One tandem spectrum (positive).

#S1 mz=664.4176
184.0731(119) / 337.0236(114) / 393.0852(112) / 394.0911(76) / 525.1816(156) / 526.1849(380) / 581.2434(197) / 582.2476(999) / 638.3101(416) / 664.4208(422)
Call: Ion formula probably C33H63NO10P+. This scan alone may not settle the call. Much of the strong signal is not assigned to this ion. Elutes at 2.7 min.

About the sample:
Sample origin: Mus musculus
Preparation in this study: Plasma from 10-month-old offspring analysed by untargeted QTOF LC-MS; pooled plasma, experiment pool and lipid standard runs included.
This injection: time: 10 months; material: plasma; treatment: maternal Western high-fat diet, no BPA
Data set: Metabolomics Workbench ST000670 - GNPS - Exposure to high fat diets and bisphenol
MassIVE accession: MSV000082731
